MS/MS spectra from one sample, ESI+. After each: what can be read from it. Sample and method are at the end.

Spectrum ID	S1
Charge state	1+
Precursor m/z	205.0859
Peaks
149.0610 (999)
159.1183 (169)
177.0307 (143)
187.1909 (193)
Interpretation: Best ion formula, uncertain: C12H13O3+. Estimated probability 0.74. Eluted at 11.2 min.
Assigned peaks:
149.0610: C9H9O2+

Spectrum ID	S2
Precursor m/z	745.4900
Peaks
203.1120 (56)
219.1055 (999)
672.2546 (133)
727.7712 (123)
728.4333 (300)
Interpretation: Best ion formula, uncertain: C44H65N4O6+. This ion alone may not settle the call. Estimated probability 0.61. Eluted at 11.1 min.
Assigned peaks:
219.1055: C16H13N+•

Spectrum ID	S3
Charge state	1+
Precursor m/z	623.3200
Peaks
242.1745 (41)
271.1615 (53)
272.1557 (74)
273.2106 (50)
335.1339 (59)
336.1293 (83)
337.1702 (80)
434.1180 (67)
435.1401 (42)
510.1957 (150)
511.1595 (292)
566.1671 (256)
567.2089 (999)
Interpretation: Best ion formula, uncertain: C33H51O7P2+. The selected precursor is its M+2 isotope peak. Eluted at 12.2 min.

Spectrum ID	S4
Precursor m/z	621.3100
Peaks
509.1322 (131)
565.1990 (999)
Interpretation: Best ion formula, uncertain: C33H51O7P2+. A better scan would help confirm this. Much of the strong signal is not assigned to this ion. Eluted at 13.0 min.

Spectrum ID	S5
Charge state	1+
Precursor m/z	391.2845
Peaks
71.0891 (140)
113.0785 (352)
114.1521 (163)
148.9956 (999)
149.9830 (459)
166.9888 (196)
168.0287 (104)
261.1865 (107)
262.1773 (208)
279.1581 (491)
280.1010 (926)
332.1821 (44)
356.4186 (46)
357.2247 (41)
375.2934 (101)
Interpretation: Best ion formula, uncertain: C24H39O4+. A better scan would help confirm this. Much of the strong signal is not assigned to this ion. Eluted at 13.0 min.

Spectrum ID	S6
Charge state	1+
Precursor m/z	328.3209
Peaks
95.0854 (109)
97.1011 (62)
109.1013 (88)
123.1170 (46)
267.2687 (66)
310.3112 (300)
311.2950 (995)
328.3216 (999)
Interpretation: [M+H]+ of C20H41NO2; probably NAE 18:0, CCCCCCCCCCCCCCCCCC(=O)NCCO or a near isomer. Class: Organonitrogen compounds. Estimated probability 0.70. Eluted at 10.7 min.
Assigned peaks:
95.0854: C7H11+
97.1011: C7H13+
109.1013: C8H13+
123.1170: C9H15+
267.2687: C18H35O+
310.3112: C20H40NO+
311.2950: C20H39O2+
328.3216: precursor
Ranked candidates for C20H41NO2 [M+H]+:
NAE 18:0, CCCCCCCCCCCCCCCCCC(=O)NCCO (70%)
other (30%)

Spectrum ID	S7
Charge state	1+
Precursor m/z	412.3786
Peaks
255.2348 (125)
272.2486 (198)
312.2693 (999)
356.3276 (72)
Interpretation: The ion is C25H50NO3+. A better scan would help confirm this. Much of the strong signal is not assigned to this ion. Eluted at 12.8 min.

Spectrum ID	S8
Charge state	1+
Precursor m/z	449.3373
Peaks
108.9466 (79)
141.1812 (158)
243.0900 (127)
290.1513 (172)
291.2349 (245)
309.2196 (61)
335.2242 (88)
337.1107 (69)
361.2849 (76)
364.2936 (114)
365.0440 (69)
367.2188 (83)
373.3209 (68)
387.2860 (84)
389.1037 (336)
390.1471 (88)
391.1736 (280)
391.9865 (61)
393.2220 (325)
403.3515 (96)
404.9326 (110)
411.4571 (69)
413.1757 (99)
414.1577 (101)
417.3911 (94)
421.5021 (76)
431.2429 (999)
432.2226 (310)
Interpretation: Best ion formula, uncertain: C26H45N2O4+. Much of the strong signal is not assigned to this ion. Eluted at 11.2 min.

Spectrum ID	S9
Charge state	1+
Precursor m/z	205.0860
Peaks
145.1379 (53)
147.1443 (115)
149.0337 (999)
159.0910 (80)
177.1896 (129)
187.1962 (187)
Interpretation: Best ion formula, uncertain: C12H13O3+. A better scan would help confirm this. Much of the strong signal is not assigned to this ion. Eluted at 11.6 min.

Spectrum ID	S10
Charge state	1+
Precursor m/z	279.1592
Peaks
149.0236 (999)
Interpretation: Likely formula C16H22O4 ([M+H]+, ion C16H23O4+). Class: Benzene and substituted derivatives. Estimated probability 0.90. Eluted at 12.6 min.
Assigned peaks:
149.0236: C8H5O3+
Ranked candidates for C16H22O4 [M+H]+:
Diisobutyl phthalate, CC(C)COC(=O)c1ccccc1C(=O)OCC(C)C (30%)
Octyl hydrogen phthalate, CCCCCCCCOC(=O)c1ccccc1C(=O)O (5%)
Dibutyl phthalate, CCCCOC(=O)c1ccccc1C(=O)OCCCC (4%)
other (61%)

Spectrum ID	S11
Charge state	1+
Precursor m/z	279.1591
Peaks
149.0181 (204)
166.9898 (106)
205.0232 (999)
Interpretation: Best ion formula, uncertain: C16H23O4+. Much of the strong signal is not assigned to this ion. Eluted at 11.2 min.

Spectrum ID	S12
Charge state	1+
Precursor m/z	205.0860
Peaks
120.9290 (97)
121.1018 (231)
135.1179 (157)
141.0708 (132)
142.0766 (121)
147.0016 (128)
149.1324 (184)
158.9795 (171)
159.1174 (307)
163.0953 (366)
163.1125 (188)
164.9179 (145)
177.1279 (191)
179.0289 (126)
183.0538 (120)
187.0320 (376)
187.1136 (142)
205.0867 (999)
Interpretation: Best ion formula, uncertain: C12H13O3+. A better scan would help confirm this. Eluted at 12.3 min.

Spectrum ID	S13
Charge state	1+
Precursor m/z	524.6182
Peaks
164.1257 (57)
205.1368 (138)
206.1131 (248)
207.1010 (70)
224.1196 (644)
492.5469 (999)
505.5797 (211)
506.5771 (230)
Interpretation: Reads as inorganic or metal-containing ion. Estimated probability 0.80. Eluted at 11.8 min.

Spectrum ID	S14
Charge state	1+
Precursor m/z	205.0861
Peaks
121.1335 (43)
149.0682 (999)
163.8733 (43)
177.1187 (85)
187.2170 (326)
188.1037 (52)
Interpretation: Best ion formula, uncertain: C12H13O3+. A better scan would help confirm this. Much of the strong signal is not assigned to this ion. Eluted at 13.3 min.

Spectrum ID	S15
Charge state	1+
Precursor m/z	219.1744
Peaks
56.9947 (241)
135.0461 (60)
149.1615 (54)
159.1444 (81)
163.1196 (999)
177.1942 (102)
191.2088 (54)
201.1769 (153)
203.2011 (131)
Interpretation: Best ion formula, uncertain: C15H23O+. A better scan would help confirm this. Much of the strong signal is not assigned to this ion. Eluted at 12.5 min.

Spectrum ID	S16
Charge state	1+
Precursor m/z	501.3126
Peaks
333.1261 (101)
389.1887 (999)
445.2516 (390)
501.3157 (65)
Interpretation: Likely formula C30H45O4P ([M+H]+, ion C30H46O4P+). Estimated probability 0.78. Eluted at 11.3 min.
Assigned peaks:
333.1261: C18H22O4P+
389.1887: C22H30O4P+
445.2516: C26H38O4P+
501.3157: precursor
Ranked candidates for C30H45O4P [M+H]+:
CC1c2cc(C(C)(C)C)cc(C(C)(C)C)c2OP(=O)(O)Oc2c1cc(C(C)(C)C)cc2C(C)(C)C (22%)
Cc1c(C(C)(C)C)cc(C(C)(C)C)c2c1-c1c(C)c(C(C)(C)C)cc(C(C)(C)C)c1OP(=O)(O)O2 (6%)
CC(C)(C)c1cc2c(c(C(C)(C)C)c1)OP(=O)(O)Oc1c(cc(C(C)(C)C)cc1C(C)(C)C)CC2 (4%)
other (68%)

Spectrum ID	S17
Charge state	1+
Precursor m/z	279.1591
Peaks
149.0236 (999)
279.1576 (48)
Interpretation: Likely formula C16H22O4 ([M+H]+, ion C16H23O4+). Estimated probability 0.87. Eluted at 13.1 min.
Assigned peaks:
149.0236: C8H5O3+
279.1576: precursor
Ranked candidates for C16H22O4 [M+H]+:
Dibutyl phthalate, CCCCOC(=O)c1ccccc1C(=O)OCCCC (30%)
Diisobutyl phthalate, CC(C)COC(=O)c1ccccc1C(=O)OCC(C)C (5%)
Octyl hydrogen phthalate, CCCCCCCCOC(=O)c1ccccc1C(=O)O (5%)
other (60%)

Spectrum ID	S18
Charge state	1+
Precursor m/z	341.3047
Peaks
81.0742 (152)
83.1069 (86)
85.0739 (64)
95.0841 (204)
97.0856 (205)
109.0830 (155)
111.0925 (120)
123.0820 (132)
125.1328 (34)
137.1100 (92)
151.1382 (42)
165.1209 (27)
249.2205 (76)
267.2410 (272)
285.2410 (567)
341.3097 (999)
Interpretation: Mass differences fit C4H8 to 285.2410. By mass alone: 125.1328 C9H17+, 111.0925 C6H11N2+. Formula: undetermined. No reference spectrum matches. Eluted at 11.7 min.

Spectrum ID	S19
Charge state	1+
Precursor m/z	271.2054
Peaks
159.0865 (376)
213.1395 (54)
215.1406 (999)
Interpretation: The ion is C19H27O+. A better scan would help confirm this. Much of the strong signal is not assigned to this ion. Eluted at 12.1 min.

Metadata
Acquired on: LTQ Velos ETD
Method: lipidomics LC-MS/MS positive mode
Run type: pooled QC
Study: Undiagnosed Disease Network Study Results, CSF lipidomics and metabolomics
